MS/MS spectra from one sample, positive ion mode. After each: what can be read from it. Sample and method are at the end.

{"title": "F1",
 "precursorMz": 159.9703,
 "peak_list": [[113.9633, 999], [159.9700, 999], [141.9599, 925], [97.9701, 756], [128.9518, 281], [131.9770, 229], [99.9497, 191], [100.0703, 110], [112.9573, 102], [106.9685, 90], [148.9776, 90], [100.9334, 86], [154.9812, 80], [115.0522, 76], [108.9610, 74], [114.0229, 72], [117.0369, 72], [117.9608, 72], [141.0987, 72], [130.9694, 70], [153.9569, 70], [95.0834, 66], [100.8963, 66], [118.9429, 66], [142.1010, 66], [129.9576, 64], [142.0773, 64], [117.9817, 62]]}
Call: Likely inorganic or metal-containing ion. Observed at 1.0 min.

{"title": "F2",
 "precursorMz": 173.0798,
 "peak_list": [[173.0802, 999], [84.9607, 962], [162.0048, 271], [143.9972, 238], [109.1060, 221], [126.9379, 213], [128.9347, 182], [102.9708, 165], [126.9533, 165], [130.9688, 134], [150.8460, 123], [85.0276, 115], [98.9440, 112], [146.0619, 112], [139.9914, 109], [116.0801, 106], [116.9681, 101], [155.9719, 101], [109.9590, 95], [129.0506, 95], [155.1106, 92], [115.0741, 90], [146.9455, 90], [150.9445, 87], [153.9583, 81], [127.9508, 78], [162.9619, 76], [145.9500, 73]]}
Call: Likely inorganic or metal-containing ion. A better scan would help confirm this. Observed at 1.1 min.

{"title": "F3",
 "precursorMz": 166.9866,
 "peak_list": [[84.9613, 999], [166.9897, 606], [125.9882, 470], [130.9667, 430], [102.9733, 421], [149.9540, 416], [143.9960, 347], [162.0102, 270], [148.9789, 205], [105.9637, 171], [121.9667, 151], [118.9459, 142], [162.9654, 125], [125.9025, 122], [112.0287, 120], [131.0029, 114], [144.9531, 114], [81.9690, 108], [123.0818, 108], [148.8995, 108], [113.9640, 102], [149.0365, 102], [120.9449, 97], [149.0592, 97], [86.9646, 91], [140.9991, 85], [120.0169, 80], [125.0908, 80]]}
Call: Likely inorganic or metal-containing ion. Observed at 1.0 min.

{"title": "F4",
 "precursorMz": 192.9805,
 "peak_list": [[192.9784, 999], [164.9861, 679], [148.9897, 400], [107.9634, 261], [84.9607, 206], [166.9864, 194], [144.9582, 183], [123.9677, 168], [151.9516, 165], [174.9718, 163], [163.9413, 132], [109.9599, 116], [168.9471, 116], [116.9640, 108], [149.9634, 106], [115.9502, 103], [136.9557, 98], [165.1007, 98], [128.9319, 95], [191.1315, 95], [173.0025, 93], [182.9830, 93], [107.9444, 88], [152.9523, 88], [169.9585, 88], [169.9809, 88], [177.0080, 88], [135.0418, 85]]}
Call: Likely inorganic or metal-containing ion. Observed at 1.1 min.

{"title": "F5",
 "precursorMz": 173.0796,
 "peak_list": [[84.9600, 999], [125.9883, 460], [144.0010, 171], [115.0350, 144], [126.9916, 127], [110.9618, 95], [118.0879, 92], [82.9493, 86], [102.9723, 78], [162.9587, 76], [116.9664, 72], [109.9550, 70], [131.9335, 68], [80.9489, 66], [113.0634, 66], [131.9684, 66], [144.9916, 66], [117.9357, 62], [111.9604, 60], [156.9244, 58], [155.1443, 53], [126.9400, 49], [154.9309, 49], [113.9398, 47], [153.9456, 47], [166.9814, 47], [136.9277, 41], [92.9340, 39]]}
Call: Likely inorganic or metal-containing ion. A better scan would help confirm this. Observed at 1.1 min.

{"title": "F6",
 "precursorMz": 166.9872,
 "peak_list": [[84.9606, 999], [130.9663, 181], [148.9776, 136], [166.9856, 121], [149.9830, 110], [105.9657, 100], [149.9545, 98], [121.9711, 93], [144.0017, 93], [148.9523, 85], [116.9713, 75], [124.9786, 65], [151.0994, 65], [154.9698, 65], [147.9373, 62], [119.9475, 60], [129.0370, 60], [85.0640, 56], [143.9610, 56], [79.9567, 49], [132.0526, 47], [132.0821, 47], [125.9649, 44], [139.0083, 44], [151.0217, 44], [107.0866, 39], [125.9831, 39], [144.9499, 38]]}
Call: Likely inorganic or metal-containing ion. Observed at 1.1 min.

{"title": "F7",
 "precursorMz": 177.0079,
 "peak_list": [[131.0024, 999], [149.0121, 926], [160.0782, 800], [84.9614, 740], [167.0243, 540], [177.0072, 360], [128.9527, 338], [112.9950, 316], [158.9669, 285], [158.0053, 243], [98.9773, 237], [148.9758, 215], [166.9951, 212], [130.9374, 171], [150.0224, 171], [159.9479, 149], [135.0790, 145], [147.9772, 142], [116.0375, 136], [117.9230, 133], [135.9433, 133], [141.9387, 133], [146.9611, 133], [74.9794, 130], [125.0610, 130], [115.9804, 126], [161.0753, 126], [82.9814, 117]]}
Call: Probably not a sample metabolite as such: iron adduct ion, FeC4H11NO3+. A better scan would help confirm this. Observed at 1.0 min.

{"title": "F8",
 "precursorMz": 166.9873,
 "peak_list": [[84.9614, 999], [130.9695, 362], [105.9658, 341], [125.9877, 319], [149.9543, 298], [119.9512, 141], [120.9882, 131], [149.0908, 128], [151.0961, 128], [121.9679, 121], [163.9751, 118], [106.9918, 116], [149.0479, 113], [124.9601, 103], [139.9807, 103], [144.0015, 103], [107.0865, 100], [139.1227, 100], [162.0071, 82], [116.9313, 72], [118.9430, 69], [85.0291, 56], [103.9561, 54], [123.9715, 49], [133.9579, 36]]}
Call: Likely inorganic or metal-containing ion. Observed at 1.0 min.

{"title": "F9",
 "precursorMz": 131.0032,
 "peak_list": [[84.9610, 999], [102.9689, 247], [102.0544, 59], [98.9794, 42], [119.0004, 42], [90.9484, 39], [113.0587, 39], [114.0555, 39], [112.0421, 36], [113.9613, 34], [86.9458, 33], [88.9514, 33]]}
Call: Likely inorganic or metal-containing ion. Observed at 1.0 min.

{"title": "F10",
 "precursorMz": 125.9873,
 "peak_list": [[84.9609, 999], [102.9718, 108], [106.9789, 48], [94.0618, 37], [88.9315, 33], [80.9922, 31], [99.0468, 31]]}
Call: Probably not a sample metabolite as such: magnesium adduct ion, MgC3H4NOS+. Observed at 1.0 min.

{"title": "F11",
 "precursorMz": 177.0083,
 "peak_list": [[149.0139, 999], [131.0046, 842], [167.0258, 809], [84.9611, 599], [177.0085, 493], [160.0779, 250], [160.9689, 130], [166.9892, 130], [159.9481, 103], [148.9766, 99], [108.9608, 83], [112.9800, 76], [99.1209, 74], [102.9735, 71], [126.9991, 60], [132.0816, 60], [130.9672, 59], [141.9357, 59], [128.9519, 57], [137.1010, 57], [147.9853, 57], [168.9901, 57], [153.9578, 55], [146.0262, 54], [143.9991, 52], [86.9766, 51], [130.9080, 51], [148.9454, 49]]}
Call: Probably not a sample metabolite as such: iron adduct ion, FeC4H11NO3+. Observed at 1.0 min.

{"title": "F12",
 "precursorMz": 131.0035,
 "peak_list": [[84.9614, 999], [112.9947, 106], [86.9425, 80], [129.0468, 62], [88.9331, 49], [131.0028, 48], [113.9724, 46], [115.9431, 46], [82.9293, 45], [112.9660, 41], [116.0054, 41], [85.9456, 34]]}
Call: Likely inorganic or metal-containing ion. A better scan would help confirm this. Observed at 1.0 min.

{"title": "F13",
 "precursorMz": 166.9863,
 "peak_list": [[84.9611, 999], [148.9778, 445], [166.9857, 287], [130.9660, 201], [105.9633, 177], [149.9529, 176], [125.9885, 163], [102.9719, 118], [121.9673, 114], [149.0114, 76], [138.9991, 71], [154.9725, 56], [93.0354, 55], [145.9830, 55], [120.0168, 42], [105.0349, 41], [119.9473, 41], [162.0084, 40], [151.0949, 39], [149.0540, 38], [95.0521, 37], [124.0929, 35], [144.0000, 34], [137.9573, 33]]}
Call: Likely inorganic or metal-containing ion. Observed at 1.1 min.

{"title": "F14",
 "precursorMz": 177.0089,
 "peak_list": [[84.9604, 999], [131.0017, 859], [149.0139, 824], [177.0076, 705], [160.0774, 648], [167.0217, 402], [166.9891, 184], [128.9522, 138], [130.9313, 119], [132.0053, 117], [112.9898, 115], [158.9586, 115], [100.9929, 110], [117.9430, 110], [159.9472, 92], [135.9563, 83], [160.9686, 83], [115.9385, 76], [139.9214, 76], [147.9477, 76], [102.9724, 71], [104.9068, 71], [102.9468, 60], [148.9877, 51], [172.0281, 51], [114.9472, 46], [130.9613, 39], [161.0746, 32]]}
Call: Probably not a sample metabolite as such: iron adduct ion, FeC5H10N2Na+. Observed at 1.0 min.

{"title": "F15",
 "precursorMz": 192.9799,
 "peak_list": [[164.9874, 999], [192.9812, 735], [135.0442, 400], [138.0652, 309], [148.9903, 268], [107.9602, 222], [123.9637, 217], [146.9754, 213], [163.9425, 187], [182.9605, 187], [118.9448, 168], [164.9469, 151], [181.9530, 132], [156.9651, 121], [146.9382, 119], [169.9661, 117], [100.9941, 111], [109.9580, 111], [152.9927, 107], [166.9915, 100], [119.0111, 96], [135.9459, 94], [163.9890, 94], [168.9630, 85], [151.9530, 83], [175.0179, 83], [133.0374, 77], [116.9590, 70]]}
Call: Likely inorganic or metal-containing ion. Observed at 1.1 min.

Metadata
Organism: Mus musculus
Mass spectrometer: maXis 4G
Preparation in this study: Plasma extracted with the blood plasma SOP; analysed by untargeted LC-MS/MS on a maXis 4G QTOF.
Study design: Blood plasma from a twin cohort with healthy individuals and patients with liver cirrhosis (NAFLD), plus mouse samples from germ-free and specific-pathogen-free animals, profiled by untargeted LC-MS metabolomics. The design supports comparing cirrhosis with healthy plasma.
Group: germ-free mouse
Dataset: Nobel twin study blood plasma
